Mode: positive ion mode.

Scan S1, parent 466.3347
Small peaks (≤ 8 %): 155.0118, 307.3057, 325.3082 [C21H41O2+], 137.1306 [C10H17+]
Mid-size peaks (8–33 %): 448.3185 [C23H47NO5P+ (loss of H2O)], 424.2870, 173.0207 [C3H10O6P+], 98.9845 [H4O4P+], 449.3203, 142.0254 [C2H9NO4P+]
Big peaks (> 33 %): 466.3281 [C23H49NO6P+ (precursor)], 423.2863 [C21H44O6P+ (loss of C2H5N)]
Identity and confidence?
C23H49NO6P+; most likely C23H48NO6P as [M+H]+. No structure assigned. Class: Glycerophospholipids. Confidence 0.95. Retention time: 9.5 min.

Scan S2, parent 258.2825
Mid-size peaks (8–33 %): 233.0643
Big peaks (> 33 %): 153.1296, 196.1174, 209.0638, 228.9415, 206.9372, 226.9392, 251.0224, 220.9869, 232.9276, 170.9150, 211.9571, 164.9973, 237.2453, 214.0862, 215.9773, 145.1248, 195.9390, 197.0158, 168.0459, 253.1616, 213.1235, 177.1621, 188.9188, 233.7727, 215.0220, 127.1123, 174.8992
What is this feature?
Tentative composition C16H36NO+. A better scan would help confirm this. Much of the strong signal is not assigned to this ion. Retention time: 9.6 min.

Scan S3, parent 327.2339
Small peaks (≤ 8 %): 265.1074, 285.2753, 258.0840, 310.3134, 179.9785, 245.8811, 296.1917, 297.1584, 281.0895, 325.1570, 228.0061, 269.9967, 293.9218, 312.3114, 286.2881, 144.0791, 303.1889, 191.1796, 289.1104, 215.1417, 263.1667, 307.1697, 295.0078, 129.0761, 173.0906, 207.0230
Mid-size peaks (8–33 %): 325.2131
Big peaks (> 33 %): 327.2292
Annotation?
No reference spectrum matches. No confident formula. Mass differences fit CH5N to 296.1917. Retention time: 9.8 min.

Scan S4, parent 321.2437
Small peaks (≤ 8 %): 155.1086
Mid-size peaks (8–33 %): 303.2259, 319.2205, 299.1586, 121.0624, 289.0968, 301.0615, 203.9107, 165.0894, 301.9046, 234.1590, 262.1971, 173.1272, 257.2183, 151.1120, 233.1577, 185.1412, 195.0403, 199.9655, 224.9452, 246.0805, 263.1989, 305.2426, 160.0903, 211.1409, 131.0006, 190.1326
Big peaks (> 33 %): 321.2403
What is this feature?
Tentative composition C20H33O3+. Much of the strong signal is not assigned to this ion. Retention time: 9.8 min.

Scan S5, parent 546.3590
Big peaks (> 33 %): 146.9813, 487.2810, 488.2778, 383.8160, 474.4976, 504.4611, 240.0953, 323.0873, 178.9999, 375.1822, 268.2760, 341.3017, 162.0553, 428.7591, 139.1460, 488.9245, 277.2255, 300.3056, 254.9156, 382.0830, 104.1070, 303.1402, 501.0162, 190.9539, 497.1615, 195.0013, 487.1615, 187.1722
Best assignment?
Tentative composition C26H54NNaO7P+. A better scan would help confirm this. Retention time: 10.0 min.

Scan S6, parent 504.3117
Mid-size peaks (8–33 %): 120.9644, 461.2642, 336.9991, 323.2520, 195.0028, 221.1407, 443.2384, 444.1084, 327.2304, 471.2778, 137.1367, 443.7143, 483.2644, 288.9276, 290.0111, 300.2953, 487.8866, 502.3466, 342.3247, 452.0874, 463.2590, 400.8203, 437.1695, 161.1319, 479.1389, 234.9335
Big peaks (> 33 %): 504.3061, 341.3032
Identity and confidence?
Tentative composition C23H48NNaO7P+. A better scan would help confirm this. Retention time: 10.1 min.

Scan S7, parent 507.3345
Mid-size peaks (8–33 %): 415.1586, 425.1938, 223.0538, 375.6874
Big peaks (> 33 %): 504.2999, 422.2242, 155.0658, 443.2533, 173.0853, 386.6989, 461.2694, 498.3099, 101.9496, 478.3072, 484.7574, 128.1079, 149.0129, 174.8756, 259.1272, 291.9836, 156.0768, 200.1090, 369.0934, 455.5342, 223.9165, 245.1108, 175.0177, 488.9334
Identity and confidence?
Tentative composition C29H47O7+. A better scan would help confirm this. Much of the strong signal is not assigned to this ion. Retention time: 10.1 min.

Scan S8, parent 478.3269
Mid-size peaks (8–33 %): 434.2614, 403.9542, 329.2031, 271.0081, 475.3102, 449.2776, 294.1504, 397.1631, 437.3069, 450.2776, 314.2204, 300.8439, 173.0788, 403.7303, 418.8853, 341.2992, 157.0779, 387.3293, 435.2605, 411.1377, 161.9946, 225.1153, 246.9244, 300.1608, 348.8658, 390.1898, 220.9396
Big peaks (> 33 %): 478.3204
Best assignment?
Tentative composition C33H40N3+. Retention time: 10.1 min.

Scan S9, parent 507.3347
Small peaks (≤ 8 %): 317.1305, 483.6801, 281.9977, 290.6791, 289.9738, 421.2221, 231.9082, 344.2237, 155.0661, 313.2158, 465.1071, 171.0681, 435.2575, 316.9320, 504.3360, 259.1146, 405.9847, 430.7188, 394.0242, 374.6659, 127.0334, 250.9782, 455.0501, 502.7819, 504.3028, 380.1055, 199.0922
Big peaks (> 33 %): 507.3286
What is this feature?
Tentative composition C29H47O7+. A better scan would help confirm this. Retention time: 10.2 min.

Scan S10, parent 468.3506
Small peaks (≤ 8 %): 427.3106, 433.3542, 452.3470, 242.2993, 419.9739, 173.0907, 410.9403, 417.6687, 254.2966, 135.0000, 258.9865, 375.2211, 450.2743, 466.5403, 362.9258, 402.8992, 406.9159, 142.0246 [C2H9NO4P+]
Mid-size peaks (8–33 %): 327.3261 [C21H43O2+], 451.3303, 407.2952 [C21H44O5P+ (loss of C2H7NO)], 98.9846 [H4O4P+], 155.0071, 173.0186 [C3H10O6P+]
Big peaks (> 33 %): 468.3450 [C23H51NO6P+ (precursor)], 425.3016 [C21H46O6P+ (loss of C2H5N)], 426.3061, 450.3348 [C23H49NO5P+ (loss of H2O)]
Which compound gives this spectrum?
A weak lead: LPE O-18:0, C23H50NO6P, [M+H]+. A better scan would help confirm this. Confidence 0.57. Retention time: 10.3 min.

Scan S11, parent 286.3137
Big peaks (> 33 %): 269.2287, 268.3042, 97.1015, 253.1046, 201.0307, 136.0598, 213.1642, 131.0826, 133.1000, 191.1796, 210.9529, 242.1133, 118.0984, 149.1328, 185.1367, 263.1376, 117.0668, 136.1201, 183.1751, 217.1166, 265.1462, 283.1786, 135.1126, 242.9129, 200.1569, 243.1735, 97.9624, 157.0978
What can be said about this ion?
Tentative composition C18H40NO+. A better scan would help confirm this. Retention time: 10.3 min.

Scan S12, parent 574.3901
Small peaks (≤ 8 %): 384.8775, 478.7776, 540.4656, 512.9314, 571.0096, 571.3706, 273.2143, 440.8810, 180.9621, 185.0519, 517.3082, 424.2097, 136.9388, 310.9413, 367.3255, 156.0569, 270.3124 [C18H40N+], 441.2237
Mid-size peaks (8–33 %): 369.3337 [C23H45O3+], 146.9811 [C2H5NaO4P+], 104.1078 [C5H14NO+], 327.2304 [C15H36O5P+], 516.3141, 367.8559, 369.0248, 163.1492 [C12H19+]
Big peaks (> 33 %): 574.3850 [C28H58NNaO7P+ (precursor)], 515.3085 [C25H49NaO7P+ (loss of C3H9N)]
What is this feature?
A weak lead: LPC 20:0, C28H58NO7P, [M+Na]+. A better scan would help confirm this. Confidence 0.54. Retention time: 10.4 min.

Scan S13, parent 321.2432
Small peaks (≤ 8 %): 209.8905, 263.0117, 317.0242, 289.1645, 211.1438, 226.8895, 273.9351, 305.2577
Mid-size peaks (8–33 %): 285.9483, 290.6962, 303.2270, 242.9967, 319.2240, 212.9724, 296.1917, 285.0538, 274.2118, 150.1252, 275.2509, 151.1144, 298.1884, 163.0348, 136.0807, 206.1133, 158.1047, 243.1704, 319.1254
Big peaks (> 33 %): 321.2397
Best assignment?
Tentative composition C20H33O3+. Retention time: 10.4 min.

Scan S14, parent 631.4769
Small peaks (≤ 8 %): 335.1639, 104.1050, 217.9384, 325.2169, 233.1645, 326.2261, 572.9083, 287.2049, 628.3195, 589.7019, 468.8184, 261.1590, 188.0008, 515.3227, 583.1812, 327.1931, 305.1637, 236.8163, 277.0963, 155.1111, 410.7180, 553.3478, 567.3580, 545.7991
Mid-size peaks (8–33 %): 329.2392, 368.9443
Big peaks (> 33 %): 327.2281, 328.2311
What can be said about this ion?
Tentative composition C40H64NaO4+. A better scan would help confirm this. Confidence 0.65. Retention time: 10.6 min.

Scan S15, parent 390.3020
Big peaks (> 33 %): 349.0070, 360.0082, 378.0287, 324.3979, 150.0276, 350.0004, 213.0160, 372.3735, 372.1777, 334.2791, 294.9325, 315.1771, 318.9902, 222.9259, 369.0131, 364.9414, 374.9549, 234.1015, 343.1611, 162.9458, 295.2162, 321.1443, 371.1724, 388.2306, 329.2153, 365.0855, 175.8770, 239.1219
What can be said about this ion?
Tentative composition C22H41NNaO3+. Another ion of the same compound would help confirm this. Much of the strong signal is not assigned to this ion. Retention time: 10.6 min.

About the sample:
Organism or sample type: Fusobacterium periodonticum
MS platform: maXis
Material: biofilm extract
Title: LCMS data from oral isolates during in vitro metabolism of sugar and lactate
Tags: oral bacteria
